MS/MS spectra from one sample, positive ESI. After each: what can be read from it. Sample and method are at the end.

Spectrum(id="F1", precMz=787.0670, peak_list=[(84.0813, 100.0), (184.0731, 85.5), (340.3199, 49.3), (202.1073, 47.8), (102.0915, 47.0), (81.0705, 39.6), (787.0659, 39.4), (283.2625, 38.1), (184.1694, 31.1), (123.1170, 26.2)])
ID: Fragments with one fitting formula: 123.1170 C9H15+, 84.0813 C5H10N+, 81.0705 C6H9+. RT 376 s. Energy setting: 40.

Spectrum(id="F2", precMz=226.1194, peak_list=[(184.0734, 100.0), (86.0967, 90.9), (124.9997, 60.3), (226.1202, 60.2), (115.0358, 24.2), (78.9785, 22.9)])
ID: Mass differences fit C3H6 to 184.0734. Fragments with one fitting formula: 86.0967 C5H12N+. Candidate ion formulas, none certain: C8H21NO4P+ (score 0.12, explains 74%). RT 380 s. Energy setting: 40.

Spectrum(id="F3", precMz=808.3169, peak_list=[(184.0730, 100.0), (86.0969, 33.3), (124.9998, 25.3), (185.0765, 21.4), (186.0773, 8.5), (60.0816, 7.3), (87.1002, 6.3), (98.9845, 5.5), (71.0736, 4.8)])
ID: Fragments with one fitting formula: 86.0969 C5H12N+, 60.0816 C3H10N+. The spectrum may be mixed. RT 379 s. Energy setting: 40.

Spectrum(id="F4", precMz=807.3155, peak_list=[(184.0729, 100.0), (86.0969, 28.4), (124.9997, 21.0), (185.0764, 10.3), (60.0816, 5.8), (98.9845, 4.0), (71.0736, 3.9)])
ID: Fragments with one fitting formula: 86.0969 C5H12N+, 60.0816 C3H10N+. The spectrum may be mixed. RT 378 s. Energy setting: 40.

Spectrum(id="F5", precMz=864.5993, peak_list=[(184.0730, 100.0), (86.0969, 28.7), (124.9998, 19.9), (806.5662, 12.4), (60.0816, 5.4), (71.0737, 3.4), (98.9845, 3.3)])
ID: Fragments with one fitting formula: 86.0969 C5H12N+, 60.0816 C3H10N+. The spectrum may be mixed. RT 376 s. Energy setting: 40.

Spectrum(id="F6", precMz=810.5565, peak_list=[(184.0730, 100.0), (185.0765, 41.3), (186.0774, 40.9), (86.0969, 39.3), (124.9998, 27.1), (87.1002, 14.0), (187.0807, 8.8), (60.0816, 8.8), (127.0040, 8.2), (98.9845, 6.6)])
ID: Fragments with one fitting formula: 86.0969 C5H12N+, 60.0816 C3H10N+. The spectrum may be mixed. RT 379 s. Energy setting: 40.

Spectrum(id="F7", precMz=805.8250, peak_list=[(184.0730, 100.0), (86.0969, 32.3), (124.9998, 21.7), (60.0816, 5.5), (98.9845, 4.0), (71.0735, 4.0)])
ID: Fragments with one fitting formula: 86.0969 C5H12N+, 60.0816 C3H10N+. The spectrum may be mixed. RT 378 s. Energy setting: 40.

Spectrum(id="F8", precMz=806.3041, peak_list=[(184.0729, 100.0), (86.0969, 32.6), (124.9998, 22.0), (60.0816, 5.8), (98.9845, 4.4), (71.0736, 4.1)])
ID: Fragments with one fitting formula: 86.0969 C5H12N+, 60.0816 C3H10N+. The spectrum may be mixed. RT 378 s. Energy setting: 40.

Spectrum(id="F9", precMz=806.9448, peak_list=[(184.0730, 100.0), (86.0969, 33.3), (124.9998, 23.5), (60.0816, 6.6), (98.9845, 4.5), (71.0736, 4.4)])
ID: Fragments with one fitting formula: 86.0969 C5H12N+, 60.0816 C3H10N+. The spectrum may be mixed. RT 379 s. Energy setting: 40.

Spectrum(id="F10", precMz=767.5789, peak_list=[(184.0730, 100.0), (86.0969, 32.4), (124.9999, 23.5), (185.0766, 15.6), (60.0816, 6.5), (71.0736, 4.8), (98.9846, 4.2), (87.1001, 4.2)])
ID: Ion formula C44H81NO7P+; adduct and structure open. What was isolated is the M+1 isotope of that ion. RT 375 s. Energy setting: 40.

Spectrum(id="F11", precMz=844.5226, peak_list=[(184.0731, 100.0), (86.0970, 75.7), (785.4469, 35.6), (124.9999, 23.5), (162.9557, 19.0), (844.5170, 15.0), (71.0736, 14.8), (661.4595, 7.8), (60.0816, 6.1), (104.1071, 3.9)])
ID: Likely the lipid PC 38:6 (C46H80NO8P, [M+K]+). Another ion of the same compound would help confirm this. RT 375 s. Energy setting: 40.
Peak formulas, by exact mass: 60.0816: C3H10N+ | 86.0970: C5H12N+ | 162.9557: C2H5KO4P+

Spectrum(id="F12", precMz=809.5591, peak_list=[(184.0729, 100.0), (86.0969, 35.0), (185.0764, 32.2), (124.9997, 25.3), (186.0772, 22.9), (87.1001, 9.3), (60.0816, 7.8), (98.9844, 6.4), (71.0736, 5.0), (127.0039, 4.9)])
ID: Fragments with one fitting formula: 86.0969 C5H12N+, 60.0816 C3H10N+. The spectrum may be mixed. RT 378 s. Energy setting: 40.

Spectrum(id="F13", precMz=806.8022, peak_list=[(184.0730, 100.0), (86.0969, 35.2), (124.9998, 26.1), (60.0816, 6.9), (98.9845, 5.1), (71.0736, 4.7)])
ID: Fragments with one fitting formula: 86.0969 C5H12N+, 60.0816 C3H10N+. The spectrum may be mixed. RT 378 s. Energy setting: 40.

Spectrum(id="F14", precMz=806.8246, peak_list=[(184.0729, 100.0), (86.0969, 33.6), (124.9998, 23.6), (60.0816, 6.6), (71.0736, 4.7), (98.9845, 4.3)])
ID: Fragments with one fitting formula: 86.0969 C5H12N+, 60.0816 C3H10N+. RT 382 s. Energy setting: 40.

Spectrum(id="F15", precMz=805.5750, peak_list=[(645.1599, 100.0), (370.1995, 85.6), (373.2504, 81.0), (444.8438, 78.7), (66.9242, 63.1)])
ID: Best ion formula, uncertain: C42H82N2O10P+. This scan alone may not settle the call. Much of the strong signal is not assigned to this ion. The spectrum may be mixed. RT 379 s. Energy setting: 40.

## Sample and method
Species: Mus musculus
Acquired on: Thermo Q Exactive Plus Orbitrap
Method: positive ion mode, reversed phase C18
Material: heart
Genotype: Fgf21 floxed control (wild type)
Treatment: sham surgery (control)
Time: 3 days post-surgery
Run details: surgery: Sham
Study: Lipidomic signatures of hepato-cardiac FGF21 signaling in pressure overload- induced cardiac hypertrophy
